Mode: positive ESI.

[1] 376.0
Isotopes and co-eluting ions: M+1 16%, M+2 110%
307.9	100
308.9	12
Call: Tentative composition C15H17Cl3N3O2+. This scan alone may not settle the call. RT 44.1 min. Energy setting: 35.

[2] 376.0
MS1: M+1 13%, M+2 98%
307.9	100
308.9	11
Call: Tentative composition C15H17Cl3N3O2+. This scan alone may not settle the call. RT 44.2 min. Energy setting: 35.

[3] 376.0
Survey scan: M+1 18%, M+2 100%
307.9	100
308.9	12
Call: Tentative composition C15H17Cl3N3O2+. This scan alone may not settle the call. RT 44.3 min. Energy setting: 35.

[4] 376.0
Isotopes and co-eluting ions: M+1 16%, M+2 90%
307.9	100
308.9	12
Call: Tentative composition C15H17Cl3N3O2+. This scan alone may not settle the call. RT 44.8 min. Energy setting: 35.

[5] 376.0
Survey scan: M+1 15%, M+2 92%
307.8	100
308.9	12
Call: Tentative composition C15H17Cl3N3O2+. This scan alone may not settle the call. RT 44.9 min. Energy setting: 35.

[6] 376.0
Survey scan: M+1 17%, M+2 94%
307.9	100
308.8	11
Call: Tentative composition C15H17Cl3N3O2+. This scan alone may not settle the call. RT 45.0 min. Energy setting: 35.

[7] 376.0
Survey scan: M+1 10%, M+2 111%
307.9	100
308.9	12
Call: Tentative composition C15H17Cl3N3O2+. This scan alone may not settle the call. RT 45.3 min. Energy setting: 35.

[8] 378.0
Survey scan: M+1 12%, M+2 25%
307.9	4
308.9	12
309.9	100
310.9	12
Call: Tentative composition C15H17Cl3N3O2+. The selected precursor is its M+2 isotope peak. RT 45.4 min. Energy setting: 35.

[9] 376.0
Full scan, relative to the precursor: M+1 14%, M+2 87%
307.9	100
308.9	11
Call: Tentative composition C15H17Cl3N3O2+. This scan alone may not settle the call. RT 45.4 min. Energy setting: 35.

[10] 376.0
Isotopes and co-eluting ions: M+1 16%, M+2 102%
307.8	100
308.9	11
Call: Tentative composition C15H17Cl3N3O2+. This scan alone may not settle the call. RT 45.5 min. Energy setting: 35.

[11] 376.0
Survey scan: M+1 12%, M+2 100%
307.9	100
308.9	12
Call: Tentative composition C15H17Cl3N3O2+. This scan alone may not settle the call. RT 45.7 min. Energy setting: 35.

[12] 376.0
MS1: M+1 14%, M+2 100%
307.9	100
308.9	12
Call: Tentative composition C15H17Cl3N3O2+. This scan alone may not settle the call. RT 45.8 min. Energy setting: 35.

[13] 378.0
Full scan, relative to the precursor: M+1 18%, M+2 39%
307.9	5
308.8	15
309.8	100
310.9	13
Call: Tentative composition C15H17Cl3N3O2+. The selected precursor is its M+2 isotope peak. RT 45.9 min. Energy setting: 35.

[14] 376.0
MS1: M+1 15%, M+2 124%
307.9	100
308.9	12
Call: Tentative composition C15H17Cl3N3O2+. This scan alone may not settle the call. RT 45.9 min. Energy setting: 35.

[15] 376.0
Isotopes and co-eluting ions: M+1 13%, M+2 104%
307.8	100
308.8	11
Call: Tentative composition C15H17Cl3N3O2+. This scan alone may not settle the call. RT 46.0 min. Energy setting: 35.

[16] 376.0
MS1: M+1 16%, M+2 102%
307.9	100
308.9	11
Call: Tentative composition C15H17Cl3N3O2+. This scan alone may not settle the call. RT 46.1 min. Energy setting: 35.

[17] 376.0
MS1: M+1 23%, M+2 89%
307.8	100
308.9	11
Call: Tentative composition C15H17Cl3N3O2+. This scan alone may not settle the call. RT 46.2 min. Energy setting: 35.

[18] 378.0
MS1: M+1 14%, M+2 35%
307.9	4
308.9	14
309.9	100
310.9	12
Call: Tentative composition C15H17Cl3N3O2+. The selected precursor is its M+2 isotope peak. RT 46.4 min. Energy setting: 35.

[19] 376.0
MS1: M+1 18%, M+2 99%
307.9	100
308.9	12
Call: Tentative composition C15H17Cl3N3O2+. This scan alone may not settle the call. RT 46.5 min. Energy setting: 35.

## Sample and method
Species named by the depositors: Lotus japonicus
Acquired on: LTQ-FT (Thermo Fisher Scientific)
Sample: organism: Lotus japonicus; ecotype: B-129; tissue: stem
Dataset: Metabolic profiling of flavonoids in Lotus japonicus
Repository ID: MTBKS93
